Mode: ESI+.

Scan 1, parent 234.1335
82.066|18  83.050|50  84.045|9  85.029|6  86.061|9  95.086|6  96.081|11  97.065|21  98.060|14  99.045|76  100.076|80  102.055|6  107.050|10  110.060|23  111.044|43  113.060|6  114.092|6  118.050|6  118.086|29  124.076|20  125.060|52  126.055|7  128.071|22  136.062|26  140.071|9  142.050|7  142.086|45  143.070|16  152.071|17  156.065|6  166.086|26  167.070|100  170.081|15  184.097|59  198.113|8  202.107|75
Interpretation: Tentatively N-(4-hydroxy-2,5-dimethoxy-6-methyloxan-3-yl)acetamide, COC1OC(C)C(OC)C(O)C1NC(C)=O or a related isomer (C10H19NO5, [M+H]+). Likely class: Organooxygen compounds. Confidence 0.50. Eluted at 1.1 min.
Peaks: 82.066 C5H8N+; 83.050 C5H7O+; 84.045 C4H6NO+; 85.029 C4H5O2+; 86.061 C4H8NO+; 95.086 C7H11+; 96.081 C6H10N+; 97.065 C6H9O+; 98.060 C5H8NO+; 99.045 C5H7O2+; 100.076 C5H10NO+; 102.055 C4H8NO2+; 107.050 C7H7O+; 110.060 C6H8NO+; 111.044 C6H7O2+; 113.060 C6H9O2+; 114.092 C6H12NO+; 118.050 C4H8NO3+; 118.086 C5H12NO2+; 124.076 C7H10NO+; 125.060 C7H9O2+; 126.055 C6H8NO2+; 128.071 C6H10NO2+; 136.062 C4H10NO4+ (C6H10O lost); 140.071 C7H10NO2+ (C3H10O3 lost); 142.086 C7H12NO2+ (C3H8O3 lost); 143.070 C7H11O3+ (C3H9NO2 lost); 152.071 C8H10NO2+ (C2H10O3 lost); 156.065 C7H10NO3+ (C3H10O2 lost); 166.086 C9H12NO2+ (CH8O3 lost); 167.070 C9H11O3+ (CH9NO2 lost); 170.081 C8H12NO3+ (C2H8O2 lost); 184.097 C9H14NO3+ (CH6O2 lost); 198.113 C10H16NO3+ (2 H2O lost); 202.107 C9H16NO4+ (CH4O lost)

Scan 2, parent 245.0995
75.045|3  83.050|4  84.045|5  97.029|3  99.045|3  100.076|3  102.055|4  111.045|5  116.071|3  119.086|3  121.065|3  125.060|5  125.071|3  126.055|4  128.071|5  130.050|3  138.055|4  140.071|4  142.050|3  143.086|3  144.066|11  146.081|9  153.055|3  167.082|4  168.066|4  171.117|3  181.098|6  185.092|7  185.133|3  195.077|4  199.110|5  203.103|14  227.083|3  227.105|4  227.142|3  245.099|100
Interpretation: Best ion formula, uncertain: C9H18NaO6+. This scan alone may not settle the call. Eluted at 1.4 min.

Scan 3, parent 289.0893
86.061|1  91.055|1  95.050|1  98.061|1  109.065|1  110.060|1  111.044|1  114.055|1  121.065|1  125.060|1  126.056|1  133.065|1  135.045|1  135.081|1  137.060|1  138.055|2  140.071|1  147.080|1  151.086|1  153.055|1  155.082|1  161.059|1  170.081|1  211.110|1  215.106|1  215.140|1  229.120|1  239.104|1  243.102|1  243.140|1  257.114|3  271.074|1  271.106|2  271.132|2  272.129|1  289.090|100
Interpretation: Ion formula C10H18NaO8+; adduct and structure open. This ion alone may not settle the call. Eluted at 1.4 min.

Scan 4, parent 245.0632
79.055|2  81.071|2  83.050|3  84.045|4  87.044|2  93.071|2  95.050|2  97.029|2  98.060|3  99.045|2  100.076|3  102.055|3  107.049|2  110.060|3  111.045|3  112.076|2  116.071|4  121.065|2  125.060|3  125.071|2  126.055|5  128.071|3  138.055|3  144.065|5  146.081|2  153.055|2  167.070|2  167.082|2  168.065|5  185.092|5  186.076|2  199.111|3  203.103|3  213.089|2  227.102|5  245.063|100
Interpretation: Best ion formula, uncertain: C8H14NaO7+. This ion alone may not settle the call. Eluted at 1.0 min.

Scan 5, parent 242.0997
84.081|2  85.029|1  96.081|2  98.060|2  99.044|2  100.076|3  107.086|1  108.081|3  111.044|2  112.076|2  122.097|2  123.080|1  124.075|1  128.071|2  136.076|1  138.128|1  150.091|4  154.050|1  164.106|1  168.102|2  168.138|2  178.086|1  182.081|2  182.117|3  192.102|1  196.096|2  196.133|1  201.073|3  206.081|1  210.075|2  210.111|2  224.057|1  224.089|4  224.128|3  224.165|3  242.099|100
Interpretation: Best ion formula, uncertain: C9H17NNaO5+. This scan alone may not settle the call. Confidence 0.79. Eluted at 1.2 min.
Peaks: 84.081 C5H10N+; 85.029 C4H5O2+; 96.081 C6H10N+; 98.060 C5H8NO+; 99.044 C5H7O2+; 100.076 C5H10NO+; 107.086 C8H11+; 108.081 C7H10N+; 111.044 C6H7O2+; 112.076 C6H10NO+; 122.097 C8H12N+; 123.080 C8H11O+; 124.075 C7H10NO+; 128.071 C6H10NO2+; 136.076 C8H10NO+; 150.091 C9H12NO+ (H5NaO4 lost); 154.050 C7H8NO3+ (C2H9NaO2 lost); 168.102 C9H14NO2+ (H3NaO3 lost); 182.081 C9H12NO3+ (H5NaO2 lost); 196.096 C8H15NNaO3+ (CH2O2 lost); 201.073 C7H14NaO5+ (C2H3N lost); 210.075 C8H13NNaO4+ (CH4O lost); 242.099 C9H17NNaO5+ precursor

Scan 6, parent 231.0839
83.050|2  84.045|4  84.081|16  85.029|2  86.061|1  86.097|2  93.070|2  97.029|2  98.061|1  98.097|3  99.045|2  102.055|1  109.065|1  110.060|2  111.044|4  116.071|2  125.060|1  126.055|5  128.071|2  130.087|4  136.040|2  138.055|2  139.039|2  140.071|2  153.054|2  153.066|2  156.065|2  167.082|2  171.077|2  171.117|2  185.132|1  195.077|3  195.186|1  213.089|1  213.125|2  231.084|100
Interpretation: Small ions: 171.117 C13H15+, 153.066 C7H9N2O2+, 140.071 C7H10NO2+, 128.071 C6H10NO2+, 126.055 C6H8NO2+, 110.060 C6H8NO+, 102.055 C4H8NO2+, 98.061 C5H8NO+, 93.070 C7H9+, 86.061 C4H8NO+, 84.081 C5H10N+, 84.045 C4H6NO+. Ranked ion formulas (unconfirmed): C6H11N6O4+ (54% of fragment height). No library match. Eluted at 1.0 min.

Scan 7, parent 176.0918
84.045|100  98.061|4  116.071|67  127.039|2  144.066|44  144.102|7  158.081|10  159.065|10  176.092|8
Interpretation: [M+H]+ of C7H13NO4; best candidate, uncertain: dimethyl 2-aminopentanedioate, COC(=O)CCC(N)C(=O)OC. Confidence 0.70. Eluted at 1.0 min.
Peaks: 84.045 C4H6NO+ (C3H8O3 lost); 98.061 C5H8NO+ (C2H6O3 lost); 116.071 C5H10NO2+ (C2H4O2 lost); 144.066 C6H10NO3+ (CH4O lost); 158.081 C7H12NO3+ (H2O lost); 159.065 C7H11O4+ (NH3 lost); 176.092 C7H14NO4+ precursor
Chance of each structure for C7H13NO4 [M+H]+: dimethyl 2-aminopentanedioate, COC(=O)CCC(N)C(=O)OC, p=70%; none of these, p=30%

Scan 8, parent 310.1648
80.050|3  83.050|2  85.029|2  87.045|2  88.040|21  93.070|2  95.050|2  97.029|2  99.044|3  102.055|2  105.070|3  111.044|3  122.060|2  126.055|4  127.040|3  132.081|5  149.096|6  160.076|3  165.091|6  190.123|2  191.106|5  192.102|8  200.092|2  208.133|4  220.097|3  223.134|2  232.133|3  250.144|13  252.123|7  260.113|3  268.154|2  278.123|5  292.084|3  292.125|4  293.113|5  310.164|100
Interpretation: Best ion formula, uncertain: C16H24NO5+. Confidence 0.75. Eluted at 1.1 min.
Peaks: 80.050 C5H6N+; 83.050 C5H7O+; 85.029 C4H5O2+; 87.045 C4H7O2+; 88.040 C3H6NO2+; 93.070 C7H9+; 95.050 C6H7O+; 97.029 C5H5O2+; 99.044 C5H7O2+; 102.055 C4H8NO2+; 105.070 C8H9+; 111.044 C6H7O2+; 122.060 C7H8NO+; 126.055 C6H8NO2+; 127.040 C6H7O3+; 132.081 C9H10N+; 149.096 C10H13O+; 160.076 C10H10NO+; 165.091 C10H13O2+; 190.123 C12H16NO+; 192.102 C11H14NO2+; 200.092 C9H14NO4+; 208.133 C12H18NO2+; 220.097 C12H14NO3+ (C4H10O2 lost); 223.134 C13H19O3+ (C3H5NO2 lost); 232.133 C14H18NO2+ (C2H6O3 lost); 250.144 C14H20NO3+ (C2H4O2 lost); 252.123 C13H18NO4+ (C3H6O lost); 268.154 C14H22NO4+ (C2H2O lost); 310.164 C16H24NO5+ precursor

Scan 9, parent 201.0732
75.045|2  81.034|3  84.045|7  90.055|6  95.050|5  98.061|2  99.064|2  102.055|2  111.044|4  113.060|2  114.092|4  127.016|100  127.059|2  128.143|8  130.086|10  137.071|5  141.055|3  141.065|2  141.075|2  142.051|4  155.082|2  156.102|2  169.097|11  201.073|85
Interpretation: Best ion formula, uncertain: C7H14NaO5+. Eluted at 1.1 min.

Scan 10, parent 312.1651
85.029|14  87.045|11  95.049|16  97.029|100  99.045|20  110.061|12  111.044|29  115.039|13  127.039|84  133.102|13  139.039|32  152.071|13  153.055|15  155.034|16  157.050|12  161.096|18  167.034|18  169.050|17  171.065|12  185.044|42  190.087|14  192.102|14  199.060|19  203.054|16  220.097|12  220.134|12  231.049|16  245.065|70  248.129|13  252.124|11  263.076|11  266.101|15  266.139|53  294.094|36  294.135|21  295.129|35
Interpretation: Best ion formula, uncertain: C12H26NO8+. This ion alone may not settle the call. Confidence 0.86. Eluted at 1.3 min.
Peaks: 85.029 C4H5O2+; 87.045 C4H7O2+; 95.049 C6H7O+; 97.029 C5H5O2+; 99.045 C5H7O2+; 110.061 C6H8NO+; 111.044 C6H7O2+; 115.039 C5H7O3+; 127.039 C6H7O3+; 133.102 C10H13+; 139.039 C7H7O3+; 152.071 C8H10NO2+; 153.055 C8H9O3+; 155.034 C7H7O4+; 157.050 C7H9O4+; 161.096 C11H13O+; 167.034 C8H7O4+; 169.050 C8H9O4+; 171.065 C8H11O4+; 192.102 C11H14NO2+; 199.060 C9H11O5+

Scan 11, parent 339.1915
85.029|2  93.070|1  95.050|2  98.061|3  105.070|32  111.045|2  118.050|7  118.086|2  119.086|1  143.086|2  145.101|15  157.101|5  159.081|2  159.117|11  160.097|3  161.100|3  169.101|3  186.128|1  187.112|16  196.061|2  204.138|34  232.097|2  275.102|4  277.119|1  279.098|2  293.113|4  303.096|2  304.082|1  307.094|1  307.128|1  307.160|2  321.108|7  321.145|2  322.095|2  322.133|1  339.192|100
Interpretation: Small ions: 169.101 C13H13+, 160.097 C7H14NO3+, 159.117 C12H15+, 157.101 C12H13+, 145.101 C11H13+, 143.086 C11H11+, 118.050 C4H8NO3+, 105.070 C8H9+, 98.061 C5H8NO+, 95.050 C6H7O+, 85.029 C4H5O2+. Ranked ion formulas (unconfirmed): C17H27N2O5+ (72% of fragment height). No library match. Eluted at 1.3 min.

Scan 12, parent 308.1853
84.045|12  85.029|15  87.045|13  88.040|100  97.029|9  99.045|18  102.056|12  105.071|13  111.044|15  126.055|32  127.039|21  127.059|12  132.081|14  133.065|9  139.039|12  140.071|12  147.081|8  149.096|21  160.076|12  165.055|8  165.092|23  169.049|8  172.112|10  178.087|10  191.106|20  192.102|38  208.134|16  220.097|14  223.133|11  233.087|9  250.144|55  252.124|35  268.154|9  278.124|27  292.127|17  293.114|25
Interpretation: Likely formula C17H25NO4 ([M+H]+, ion C17H26NO4+). Confidence 0.84. Eluted at 1.3 min.
Peaks: 84.045 C4H6NO+; 85.029 C4H5O2+; 87.045 C4H7O2+; 88.040 C3H6NO2+; 97.029 C5H5O2+; 99.045 C5H7O2+; 102.056 C4H8NO2+; 105.071 C8H9+; 111.044 C6H7O2+; 126.055 C6H8NO2+; 127.039 C6H7O3+; 132.081 C9H10N+; 133.065 C9H9O+; 139.039 C7H7O3+; 140.071 C7H10NO2+; 147.081 C10H11O+; 149.096 C10H13O+; 160.076 C10H10NO+; 165.055 C9H9O3+; 165.092 C10H13O2+; 169.049 C8H9O4+; 172.112 C12H14N+; 178.087 C10H12NO2+; 192.102 C11H14NO2+; 208.134 C12H18NO2+; 220.097 C12H14NO3+ (C5H12O lost); 223.133 C13H19O3+ (C4H7NO lost); 250.144 C14H20NO3+ (C3H6O lost); 252.124 C13H18NO4+ (C4H8 lost)

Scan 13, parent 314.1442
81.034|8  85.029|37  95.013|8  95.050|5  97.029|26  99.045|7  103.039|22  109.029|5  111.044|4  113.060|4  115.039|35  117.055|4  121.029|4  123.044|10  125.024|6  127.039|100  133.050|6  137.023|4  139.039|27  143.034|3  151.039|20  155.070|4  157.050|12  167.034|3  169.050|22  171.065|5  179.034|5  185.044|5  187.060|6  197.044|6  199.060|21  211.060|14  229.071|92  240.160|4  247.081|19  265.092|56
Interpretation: Tentatively COC(=O)C1(OC)CC(O)C(O)C(C(O)C(O)CO)O1 or a related isomer (C11H20O9, [M+NH4]+). Confidence 0.50. Eluted at 1.0 min.
Peaks: 81.034 C5H5O+; 85.029 C4H5O2+; 95.013 C5H3O2+; 95.050 C6H7O+; 97.029 C5H5O2+; 99.045 C5H7O2+; 103.039 C4H7O3+; 109.029 C6H5O2+; 115.039 C5H7O3+; 123.044 C7H7O2+; 125.024 C6H5O3+; 127.039 C6H7O3+; 133.050 C5H9O4+; 137.023 C7H5O3+; 139.039 C7H7O3+; 151.039 C8H7O3+; 157.050 C7H9O4+; 169.050 C8H9O4+; 171.065 C8H11O4+; 185.044 C8H9O5+; 187.060 C8H11O5+; 197.044 C9H9O5+; 199.060 C9H11O5+; 211.060 C10H11O5+; 229.071 C10H13O6+ (CH11NO3 lost); 247.081 C10H15O7+ (CH9NO2 lost); 265.092 C10H17O8+ (CH7NO lost)
Chance of each structure for C11H20O9 [M+NH4]+: COC(=O)C1(OC)CC(O)C(O)C(C(O)C(O)CO)O1, p=20%; none of these, p=80%

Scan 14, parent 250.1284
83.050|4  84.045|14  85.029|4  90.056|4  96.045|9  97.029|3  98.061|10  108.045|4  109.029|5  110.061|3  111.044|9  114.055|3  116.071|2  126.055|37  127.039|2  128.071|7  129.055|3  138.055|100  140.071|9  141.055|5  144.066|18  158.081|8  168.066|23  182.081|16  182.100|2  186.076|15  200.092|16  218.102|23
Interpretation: Tentatively COC1OC(CO)C(OC)C(O)C1NC(C)=O or a related isomer (C10H19NO6, [M+H]+). Likely class: Organooxygen compounds. Confidence 0.50. Eluted at 1.0 min.
Peaks: 83.050 C5H7O+; 84.045 C4H6NO+; 85.029 C4H5O2+; 90.056 C3H8NO2+; 96.045 C5H6NO+; 98.061 C5H8NO+; 109.029 C6H5O2+; 111.044 C6H7O2+; 126.055 C6H8NO2+; 128.071 C6H10NO2+; 138.055 C7H8NO2+; 140.071 C7H10NO2+; 141.055 C7H9O3+; 144.066 C6H10NO3+; 158.081 C7H12NO3+ (C3H8O3 lost); 168.066 C8H10NO3+ (C2H10O3 lost); 182.081 C9H12NO3+ (CH8O3 lost); 186.076 C8H12NO4+ (C2H8O2 lost); 200.092 C9H14NO4+ (CH6O2 lost); 218.102 C9H16NO5+ (CH4O lost)

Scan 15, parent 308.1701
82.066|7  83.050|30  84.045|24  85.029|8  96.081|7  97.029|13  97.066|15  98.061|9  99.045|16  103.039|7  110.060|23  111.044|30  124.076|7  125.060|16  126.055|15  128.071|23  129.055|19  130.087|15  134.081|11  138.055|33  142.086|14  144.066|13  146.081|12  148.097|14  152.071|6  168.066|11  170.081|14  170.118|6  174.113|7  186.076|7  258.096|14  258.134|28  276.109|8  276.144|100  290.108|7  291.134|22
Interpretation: Likely formula C13H25NO7 ([M+H]+, ion C13H26NO7+). This scan alone may not settle the call. Confidence 0.75. Eluted at 1.4 min.
Peaks: 82.066 C5H8N+; 83.050 C5H7O+; 84.045 C4H6NO+; 85.029 C4H5O2+; 96.081 C6H10N+; 97.029 C5H5O2+; 97.066 C6H9O+; 98.061 C5H8NO+; 99.045 C5H7O2+; 103.039 C4H7O3+; 110.060 C6H8NO+; 111.044 C6H7O2+; 124.076 C7H10NO+; 125.060 C7H9O2+; 126.055 C6H8NO2+; 128.071 C6H10NO2+; 129.055 C6H9O3+; 130.087 C6H12NO2+; 134.081 C5H12NO3+; 138.055 C7H8NO2+; 142.086 C7H12NO2+; 144.066 C6H10NO3+; 146.081 C6H12NO3+; 148.097 C6H14NO3+; 152.071 C8H10NO2+; 168.066 C8H10NO3+; 170.118 C9H16NO2+; 174.113 C8H16NO3+; 258.134 C12H20NO5+ (CH6O2 lost); 276.144 C12H22NO6+ (CH4O lost)

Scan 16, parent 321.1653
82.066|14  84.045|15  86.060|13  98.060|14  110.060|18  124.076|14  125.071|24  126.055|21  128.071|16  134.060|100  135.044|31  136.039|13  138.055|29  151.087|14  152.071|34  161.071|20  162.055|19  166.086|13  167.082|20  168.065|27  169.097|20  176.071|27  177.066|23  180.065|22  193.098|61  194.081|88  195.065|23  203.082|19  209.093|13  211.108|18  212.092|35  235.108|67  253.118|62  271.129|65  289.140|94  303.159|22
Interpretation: Likely formula C13H24N2O7 ([M+H]+, ion C13H25N2O7+). Confidence 0.89. Eluted at 1.0 min.
Peaks: 82.066 C5H8N+; 84.045 C4H6NO+; 86.060 C4H8NO+; 98.060 C5H8NO+; 110.060 C6H8NO+; 124.076 C7H10NO+; 125.071 C6H9N2O+; 126.055 C6H8NO2+; 128.071 C6H10NO2+; 134.060 C8H8NO+; 135.044 C8H7O2+; 136.039 C7H6NO2+; 138.055 C7H8NO2+; 151.087 C8H11N2O+; 152.071 C8H10NO2+; 161.071 C9H9N2O+; 162.055 C9H8NO2+; 166.086 C9H12NO2+; 167.082 C8H11N2O2+; 168.065 C8H10NO3+; 169.097 C8H13N2O2+; 176.071 C10H10NO2+; 193.098 C10H13N2O2+; 194.081 C10H12NO3+; 195.065 C10H11O4+; 203.082 C11H11N2O2+; 209.093 C10H13N2O3+; 211.108 C10H15N2O3+; 212.092 C10H14NO4+; 235.108 C12H15N2O3+ (CH10O4 lost); 253.118 C12H17N2O4+ (CH8O3 lost); 271.129 C12H19N2O5+ (CH6O2 lost); 289.140 C12H21N2O6+ (CH4O lost)

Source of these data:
Source given for the study: environmental samples
MS platform: Q Exactive
Preparation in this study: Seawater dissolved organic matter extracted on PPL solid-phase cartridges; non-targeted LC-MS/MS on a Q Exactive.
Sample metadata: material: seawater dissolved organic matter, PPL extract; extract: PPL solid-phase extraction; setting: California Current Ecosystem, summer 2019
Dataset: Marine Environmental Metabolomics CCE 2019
